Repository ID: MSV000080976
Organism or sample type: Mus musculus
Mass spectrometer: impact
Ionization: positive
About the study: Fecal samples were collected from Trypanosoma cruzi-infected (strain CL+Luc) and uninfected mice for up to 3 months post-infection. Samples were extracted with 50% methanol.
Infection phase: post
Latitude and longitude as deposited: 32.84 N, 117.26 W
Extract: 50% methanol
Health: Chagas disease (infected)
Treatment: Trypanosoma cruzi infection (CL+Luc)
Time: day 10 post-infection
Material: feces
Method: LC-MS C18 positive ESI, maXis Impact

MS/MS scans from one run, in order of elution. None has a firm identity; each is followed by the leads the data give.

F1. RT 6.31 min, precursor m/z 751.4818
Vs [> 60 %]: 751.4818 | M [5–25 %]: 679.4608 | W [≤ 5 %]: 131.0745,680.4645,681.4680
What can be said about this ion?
Best ion formula, uncertain: C36H72NaO14+. Another ion of the same compound would help confirm this. Confidence 0.76.

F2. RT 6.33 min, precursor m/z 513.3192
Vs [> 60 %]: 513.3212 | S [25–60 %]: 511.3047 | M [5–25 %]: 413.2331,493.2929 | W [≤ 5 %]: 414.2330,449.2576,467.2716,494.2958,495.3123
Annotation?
Tentative formulas, best first: C30H45N2O3S+ (score 0.23, explains 82%).

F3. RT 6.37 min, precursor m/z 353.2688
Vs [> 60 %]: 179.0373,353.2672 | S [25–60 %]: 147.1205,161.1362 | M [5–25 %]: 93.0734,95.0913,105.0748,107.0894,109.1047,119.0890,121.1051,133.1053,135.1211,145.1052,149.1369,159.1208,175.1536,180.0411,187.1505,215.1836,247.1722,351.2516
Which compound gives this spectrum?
Best ion formula, uncertain: C21H37O4+. A better scan would help confirm this. Some main peaks are unassigned, so the spectrum may be mixed.

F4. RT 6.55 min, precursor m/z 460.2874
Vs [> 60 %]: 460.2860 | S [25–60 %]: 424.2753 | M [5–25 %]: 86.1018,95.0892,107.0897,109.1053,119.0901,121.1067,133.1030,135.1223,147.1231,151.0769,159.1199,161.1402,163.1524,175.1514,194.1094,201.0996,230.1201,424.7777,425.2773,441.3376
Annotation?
No annotation.

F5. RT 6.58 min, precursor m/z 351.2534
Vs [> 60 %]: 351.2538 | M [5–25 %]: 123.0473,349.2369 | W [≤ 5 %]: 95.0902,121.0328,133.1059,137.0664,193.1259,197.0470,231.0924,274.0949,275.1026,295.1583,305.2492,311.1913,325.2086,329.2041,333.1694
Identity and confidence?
Ion formula C19H36NaO4+; adduct and structure open. Another ion of the same compound would help confirm this.

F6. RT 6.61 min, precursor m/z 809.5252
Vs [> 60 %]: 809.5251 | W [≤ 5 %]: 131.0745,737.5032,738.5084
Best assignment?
Best ion formula, uncertain: C39H78NaO15+. Another ion of the same compound would help confirm this. Confidence 0.74.

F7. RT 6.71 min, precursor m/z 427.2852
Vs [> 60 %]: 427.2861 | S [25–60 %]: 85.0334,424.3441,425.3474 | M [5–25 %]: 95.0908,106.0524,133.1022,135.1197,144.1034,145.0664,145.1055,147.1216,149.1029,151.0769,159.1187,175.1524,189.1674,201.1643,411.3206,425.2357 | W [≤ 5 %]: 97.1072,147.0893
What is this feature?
Ion formula C25H40NaO4+; adduct and structure open. Another ion of the same compound would help confirm this.

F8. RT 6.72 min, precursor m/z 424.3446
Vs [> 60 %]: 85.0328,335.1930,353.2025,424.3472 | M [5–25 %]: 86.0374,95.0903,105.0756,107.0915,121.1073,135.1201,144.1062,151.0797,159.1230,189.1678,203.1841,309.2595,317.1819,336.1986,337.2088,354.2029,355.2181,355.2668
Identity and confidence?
Best ion formula, uncertain: C25H46NO4+. Some main peaks are unassigned, so the spectrum may be mixed.

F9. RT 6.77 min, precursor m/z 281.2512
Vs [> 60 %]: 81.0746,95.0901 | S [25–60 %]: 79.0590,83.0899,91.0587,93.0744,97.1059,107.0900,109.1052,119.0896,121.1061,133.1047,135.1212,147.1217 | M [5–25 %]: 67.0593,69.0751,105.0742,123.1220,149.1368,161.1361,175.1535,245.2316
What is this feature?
Ion formula C18H33O2+; adduct and structure open. Some main peaks are unassigned, so the spectrum may be mixed.

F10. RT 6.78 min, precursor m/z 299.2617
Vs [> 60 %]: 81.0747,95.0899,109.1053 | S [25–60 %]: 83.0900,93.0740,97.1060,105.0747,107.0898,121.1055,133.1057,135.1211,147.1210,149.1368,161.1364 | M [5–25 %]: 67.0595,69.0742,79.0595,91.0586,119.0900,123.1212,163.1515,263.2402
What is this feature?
Best ion formula, uncertain: C18H35O3+. A better scan would help confirm this. Some main peaks are unassigned, so the spectrum may be mixed.

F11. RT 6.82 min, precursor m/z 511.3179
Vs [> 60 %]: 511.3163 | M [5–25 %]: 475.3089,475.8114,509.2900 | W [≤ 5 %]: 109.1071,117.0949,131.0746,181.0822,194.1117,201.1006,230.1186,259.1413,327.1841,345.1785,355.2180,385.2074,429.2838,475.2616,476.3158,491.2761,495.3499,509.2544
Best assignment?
Best ion formula, uncertain: C26H49NaO6P+. Another ion of the same compound would help confirm this.

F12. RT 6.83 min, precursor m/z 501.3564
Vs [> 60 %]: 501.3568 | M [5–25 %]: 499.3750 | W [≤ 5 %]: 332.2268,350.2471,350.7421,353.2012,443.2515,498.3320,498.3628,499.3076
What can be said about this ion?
Best ion formula, uncertain: C29H50NaO5+. Another ion of the same compound would help confirm this.

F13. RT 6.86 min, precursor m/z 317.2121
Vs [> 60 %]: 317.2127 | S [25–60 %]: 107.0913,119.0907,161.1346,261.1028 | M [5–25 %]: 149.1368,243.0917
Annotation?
Best ion formula, uncertain: C20H29O3+. A better scan would help confirm this. Some main peaks are unassigned, so the spectrum may be mixed.

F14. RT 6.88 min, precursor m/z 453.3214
Vs [> 60 %]: 453.3219 [C24H46NaO6+ precursor] | M [5–25 %]: 115.0408 [C5H7O3+] | W [≤ 5 %]: 91.0578,109.1067,116.0444,121.1043,123.0477,135.1212,137.0643,149.0156,151.0779,165.0956,177.0935 [C11H13O2+],189.1260 [C11H18NaO+],191.1095 [C12H15O2+],198.1284,205.1238 [C13H17O2+],231.0910,347.1693,361.2752,377.2480,450.3600
Which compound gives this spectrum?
Ion C24H46NaO6+, likely [M+Na]+ of C24H46O6; structure open. A better scan would help confirm this. Confidence 0.88.

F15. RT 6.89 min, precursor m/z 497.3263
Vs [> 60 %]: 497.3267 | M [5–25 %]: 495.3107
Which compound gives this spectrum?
Best ion formula, uncertain: C29H46NaO5+. A better scan would help confirm this.

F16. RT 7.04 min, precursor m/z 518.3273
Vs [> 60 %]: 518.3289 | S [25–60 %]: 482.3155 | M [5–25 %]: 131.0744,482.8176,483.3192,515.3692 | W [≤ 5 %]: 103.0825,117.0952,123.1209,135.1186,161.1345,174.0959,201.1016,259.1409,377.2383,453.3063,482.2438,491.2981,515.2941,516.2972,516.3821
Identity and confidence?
Best ion formula, uncertain: C26H49NO7P+. A better scan would help confirm this.

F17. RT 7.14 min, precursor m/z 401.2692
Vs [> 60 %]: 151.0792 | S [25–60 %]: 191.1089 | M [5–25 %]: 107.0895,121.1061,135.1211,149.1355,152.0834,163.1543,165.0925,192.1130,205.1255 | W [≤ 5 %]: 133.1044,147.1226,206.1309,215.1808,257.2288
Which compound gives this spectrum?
Best ion formula, uncertain: C23H38NaO4+. Another ion of the same compound would help confirm this. Some main peaks are unassigned, so the spectrum may be mixed.

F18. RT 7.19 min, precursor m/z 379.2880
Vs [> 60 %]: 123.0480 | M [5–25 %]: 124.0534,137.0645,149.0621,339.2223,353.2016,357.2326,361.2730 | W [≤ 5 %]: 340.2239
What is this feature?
Ion C23H39O4+, likely [M+H]+ of C23H38O4; structure open. Some main peaks are unassigned, so the spectrum may be mixed.

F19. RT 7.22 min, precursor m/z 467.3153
Vs [> 60 %]: 467.3151 [C28H44NaO4+ precursor] | M [5–25 %]: 317.2493 | W [≤ 5 %]: 119.0878,133.1078,147.1232,149.1027,151.0798,152.0806,155.0154,159.1244,173.0629,194.1313,203.1196,242.1516,315.2353 [C21H31O2+],318.2548,339.2225,340.2250,357.2380,465.3002
Which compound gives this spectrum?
Best ion formula, uncertain: C28H44NaO4+. A better scan would help confirm this. Confidence 0.77.

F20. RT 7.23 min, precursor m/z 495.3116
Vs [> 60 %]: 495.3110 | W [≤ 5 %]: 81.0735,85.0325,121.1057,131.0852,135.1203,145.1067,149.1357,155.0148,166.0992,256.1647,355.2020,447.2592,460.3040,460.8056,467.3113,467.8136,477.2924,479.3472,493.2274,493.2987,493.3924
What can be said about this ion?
Ion formula C24H48O8P+; adduct and structure open. A better scan would help confirm this.

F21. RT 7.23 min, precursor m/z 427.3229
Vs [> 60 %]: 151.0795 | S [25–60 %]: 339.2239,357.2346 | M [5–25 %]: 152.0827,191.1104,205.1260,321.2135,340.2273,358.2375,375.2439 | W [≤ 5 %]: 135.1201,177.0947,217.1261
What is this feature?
Ion C28H43O3+, likely [M+H]+ of C28H42O3; structure open. Some main peaks are unassigned, so the spectrum may be mixed.

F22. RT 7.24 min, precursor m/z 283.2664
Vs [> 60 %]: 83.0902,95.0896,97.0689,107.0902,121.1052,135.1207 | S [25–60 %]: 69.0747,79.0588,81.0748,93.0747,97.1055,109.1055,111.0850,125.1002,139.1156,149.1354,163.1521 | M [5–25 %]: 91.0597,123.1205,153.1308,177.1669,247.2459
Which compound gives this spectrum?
Best ion formula, uncertain: C18H35O2+. A better scan would help confirm this. Some main peaks are unassigned, so the spectrum may be mixed.
